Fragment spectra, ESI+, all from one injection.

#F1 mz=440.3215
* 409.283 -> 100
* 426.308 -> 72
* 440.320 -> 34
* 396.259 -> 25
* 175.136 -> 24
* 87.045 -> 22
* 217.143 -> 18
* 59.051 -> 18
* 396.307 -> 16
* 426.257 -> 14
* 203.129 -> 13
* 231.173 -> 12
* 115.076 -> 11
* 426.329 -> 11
Low-mass fragments fit 115.076 C6H11O2+, 87.045 C4H7O2+. Formula: undetermined. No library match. Retention time: 1033 s.

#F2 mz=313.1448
* 149.023 -> 100 [C8H5O3+ (loss of C11H16O)]
* 91.053 -> 31 [C7H7+]
* 205.086 -> 9 [C12H13O3+ (loss of C7H8O)]
* 121.027 -> 5 [C7H5O2+ (loss of C12H16O2)]
* 57.068 -> 4
* 71.090 -> 3
Likely Benzyl butyl phthalate, CCCCOC(=O)c1ccccc1C(=O)OCc1ccccc1 or a close isomer (C19H20O4, [M+H]+). Likely class: Benzene and substituted derivatives. Estimated probability 0.81. Retention time: 799 s.
Ranked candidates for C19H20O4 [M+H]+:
  Benzyl butyl phthalate, CCCCOC(=O)c1ccccc1C(=O)OCc1ccccc1 0.45
  something else 0.55

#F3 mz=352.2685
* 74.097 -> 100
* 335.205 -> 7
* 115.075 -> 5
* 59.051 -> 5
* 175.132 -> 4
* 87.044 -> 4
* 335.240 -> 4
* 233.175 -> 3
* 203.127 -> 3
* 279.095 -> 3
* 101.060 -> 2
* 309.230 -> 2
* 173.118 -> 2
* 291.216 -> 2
Low-mass fragments fit 74.097 C4H12N+. Formula candidates: C17H38NO6+, score 0.67. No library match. Retention time: 680 s.

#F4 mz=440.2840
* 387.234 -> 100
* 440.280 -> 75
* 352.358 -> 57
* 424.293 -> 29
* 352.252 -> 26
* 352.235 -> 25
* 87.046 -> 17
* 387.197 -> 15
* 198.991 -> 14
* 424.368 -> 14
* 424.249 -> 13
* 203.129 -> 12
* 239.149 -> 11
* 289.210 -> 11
Formula: undetermined. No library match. Retention time: 569 s.

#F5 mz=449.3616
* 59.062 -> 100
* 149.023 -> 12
Ion formula probably C28H49O4+. Much of the strong signal is not assigned to this ion. Retention time: 673 s.

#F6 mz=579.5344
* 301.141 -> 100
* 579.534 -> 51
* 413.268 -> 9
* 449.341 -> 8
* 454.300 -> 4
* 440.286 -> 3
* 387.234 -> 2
Formula candidates: C37H71O4+, score 0.40. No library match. Retention time: 570 s.

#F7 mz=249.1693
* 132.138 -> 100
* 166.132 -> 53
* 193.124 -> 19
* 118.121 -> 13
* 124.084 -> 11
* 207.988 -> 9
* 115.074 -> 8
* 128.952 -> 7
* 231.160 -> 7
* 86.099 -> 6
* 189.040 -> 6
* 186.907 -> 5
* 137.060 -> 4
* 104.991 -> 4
Low-mass fragments fit 132.138 C7H18NO+. Formula candidates: C13H21N4O+, score 0.38. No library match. Retention time: 572 s.

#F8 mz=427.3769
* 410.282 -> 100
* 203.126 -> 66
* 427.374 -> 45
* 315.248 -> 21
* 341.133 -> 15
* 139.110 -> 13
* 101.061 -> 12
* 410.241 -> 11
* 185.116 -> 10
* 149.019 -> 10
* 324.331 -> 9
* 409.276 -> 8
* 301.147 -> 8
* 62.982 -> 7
Likely formula C26H50O4 ([M+H]+, ion C26H51O4+). Retention time: 586 s.

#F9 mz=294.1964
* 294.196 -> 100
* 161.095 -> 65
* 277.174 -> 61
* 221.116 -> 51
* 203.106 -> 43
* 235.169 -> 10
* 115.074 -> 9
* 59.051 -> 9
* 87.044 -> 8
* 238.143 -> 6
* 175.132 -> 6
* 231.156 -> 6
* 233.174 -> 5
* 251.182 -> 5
Low-mass fragments fit 87.044 C4H7O2+. Formula: undetermined. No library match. Retention time: 695 s.

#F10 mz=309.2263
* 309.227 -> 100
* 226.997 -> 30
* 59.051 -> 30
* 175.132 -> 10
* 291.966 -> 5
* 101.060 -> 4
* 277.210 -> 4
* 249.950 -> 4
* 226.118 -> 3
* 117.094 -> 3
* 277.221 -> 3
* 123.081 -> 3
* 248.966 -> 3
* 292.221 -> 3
Low-mass fragments fit 123.081 C8H11O+, 101.060 C5H9O2+. Formula: undetermined. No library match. Retention time: 665 s.

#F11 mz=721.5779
* 721.575 -> 100 [C45H78NaO5+ (precursor)]
* 397.274 -> 11 [C26H37O3+]
* 451.217 -> 4
* 580.540 -> 2
* 59.062 -> 1
* 719.272 -> 1
Tentatively CCCCCCCCCC=CCCCCCCCCCC(=O)OC1CCC2(C)C(CCC3C2CC(O)C2(C)C(C(C)CCC(=O)O)CCC32)C1 or a related isomer (C45H78O5, [M+Na]+). Estimated probability 0.67. Retention time: 538 s.
Ranked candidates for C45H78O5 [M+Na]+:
  CCCCCCCCCC=CCCCCCCCCCC(=O)OC1CCC2(C)C(CCC3C2CC(O)C2(C)C(C(C)CCC(=O)O)CCC32)C1 0.67
  something else 0.33

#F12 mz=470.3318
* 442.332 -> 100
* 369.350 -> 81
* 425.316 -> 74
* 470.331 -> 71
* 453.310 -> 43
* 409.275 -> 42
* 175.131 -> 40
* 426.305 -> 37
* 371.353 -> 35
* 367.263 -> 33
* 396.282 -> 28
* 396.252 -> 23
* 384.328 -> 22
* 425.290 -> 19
Neutral losses: C3H2O3 to 384.328. Formula: undetermined. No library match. Retention time: 668 s.

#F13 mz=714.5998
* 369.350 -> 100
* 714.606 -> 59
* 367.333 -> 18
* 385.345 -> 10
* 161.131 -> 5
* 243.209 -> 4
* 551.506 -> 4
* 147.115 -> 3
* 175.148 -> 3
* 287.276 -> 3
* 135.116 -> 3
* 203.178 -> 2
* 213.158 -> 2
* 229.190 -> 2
Formula candidates: C40H80N3O7+, score 0.16. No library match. Retention time: 600 s.

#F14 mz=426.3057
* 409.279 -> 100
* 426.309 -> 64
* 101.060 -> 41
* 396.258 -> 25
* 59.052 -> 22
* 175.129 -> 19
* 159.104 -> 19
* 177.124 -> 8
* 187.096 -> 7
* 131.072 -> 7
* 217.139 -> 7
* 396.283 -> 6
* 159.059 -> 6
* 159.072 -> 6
Neutral losses: NH3 to 409.279. Low-mass fragments fit 101.060 C5H9O2+. Formula: undetermined. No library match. Retention time: 1033 s.

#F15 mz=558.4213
* 558.416 -> 100 [C27H60NO10+ (precursor)]
* 541.395 -> 48 [C27H57O10+ (loss of NH3)]
* 175.132 -> 25 [C9H19O3+]
* 233.170 -> 11
* 59.051 -> 9
* 291.219 -> 8
* 117.093 -> 5
* 233.188 -> 5 [C16H25O+]
* 313.271 -> 3
* 115.077 -> 3
* 523.474 -> 3
* 251.186 -> 2 [C12H27O5+]
* 367.268 -> 2 [C18H39O7+ (loss of C9H21NO3)]
* 57.036 -> 2
Likely PPG (9), CC(O)COC(C)COC(C)COC(C)COC(C)COC(C)COC(C)COC(C)COC(C)CO or a close isomer (C27H56O10, [M+NH4]+). Estimated probability 0.75. Retention time: 1012 s.
Ranked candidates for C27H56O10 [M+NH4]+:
  PPG (9), CC(O)COC(C)COC(C)COC(C)COC(C)COC(C)COC(C)COC(C)COC(C)CO 0.33
  something else 0.67

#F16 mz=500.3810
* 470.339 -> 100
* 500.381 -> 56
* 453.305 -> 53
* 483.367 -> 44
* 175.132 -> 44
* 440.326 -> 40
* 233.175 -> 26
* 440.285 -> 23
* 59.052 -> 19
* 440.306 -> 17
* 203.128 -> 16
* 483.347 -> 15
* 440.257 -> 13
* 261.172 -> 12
Ion formula probably C24H54NO9+. Much of the strong signal is not assigned to this ion. Retention time: 762 s.

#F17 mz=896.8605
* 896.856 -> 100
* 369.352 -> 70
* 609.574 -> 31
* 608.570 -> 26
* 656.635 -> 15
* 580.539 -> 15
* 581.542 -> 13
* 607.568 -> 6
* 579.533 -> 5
Ion formula probably C56H112NO6+. Retention time: 666 s.

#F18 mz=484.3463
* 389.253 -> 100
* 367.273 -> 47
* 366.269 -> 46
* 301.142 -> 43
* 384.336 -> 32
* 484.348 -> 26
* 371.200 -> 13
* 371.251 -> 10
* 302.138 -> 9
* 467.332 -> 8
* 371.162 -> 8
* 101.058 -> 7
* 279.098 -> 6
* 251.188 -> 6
Formula candidates: C27H50NO4S+, score 0.12. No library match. Retention time: 565 s.

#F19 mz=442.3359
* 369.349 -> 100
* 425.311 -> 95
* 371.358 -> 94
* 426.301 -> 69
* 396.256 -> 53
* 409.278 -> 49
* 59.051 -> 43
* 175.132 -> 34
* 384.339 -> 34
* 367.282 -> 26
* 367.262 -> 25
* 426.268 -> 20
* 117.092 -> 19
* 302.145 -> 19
Low-mass fragments fit 117.092 C6H13O2+. Formula: undetermined. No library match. Retention time: 668 s.

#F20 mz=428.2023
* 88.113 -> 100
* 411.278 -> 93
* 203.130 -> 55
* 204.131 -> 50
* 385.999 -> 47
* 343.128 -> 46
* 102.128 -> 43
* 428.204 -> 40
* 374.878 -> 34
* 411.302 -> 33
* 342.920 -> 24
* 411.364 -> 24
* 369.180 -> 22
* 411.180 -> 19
Low-mass fragments fit 102.128 C6H16N+, 88.113 C5H14N+. Formula: undetermined. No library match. Retention time: 620 s.

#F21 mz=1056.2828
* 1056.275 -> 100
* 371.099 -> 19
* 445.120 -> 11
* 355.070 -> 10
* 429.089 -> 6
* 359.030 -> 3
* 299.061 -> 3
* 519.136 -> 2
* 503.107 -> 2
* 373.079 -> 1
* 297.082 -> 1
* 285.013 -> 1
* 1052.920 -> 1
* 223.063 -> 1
Reads as siloxane background ion. Estimated probability 0.95. Retention time: 516 s.

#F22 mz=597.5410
* 579.535 -> 100 [C37H71O4+ (loss of H2O)]
* 313.273 -> 16 [C19H37O3+]
* 341.303 -> 11 [C21H41O3+]
* 319.156 -> 9
* 534.460 -> 6
* 580.482 -> 6
* 580.545 -> 4
* 580.442 -> 4
* 327.297 -> 3
* 319.122 -> 3
* 562.450 -> 3
* 59.063 -> 3
* 318.110 -> 3
* 301.146 -> 3
Ion formula probably C37H73O5+. Another ion of the same compound would help confirm this. Estimated probability 0.66. Retention time: 505 s.

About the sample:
Source: Mus musculus
Sample metadata: material: lipid standards; method: QTOF positive mode; run type: standard
Data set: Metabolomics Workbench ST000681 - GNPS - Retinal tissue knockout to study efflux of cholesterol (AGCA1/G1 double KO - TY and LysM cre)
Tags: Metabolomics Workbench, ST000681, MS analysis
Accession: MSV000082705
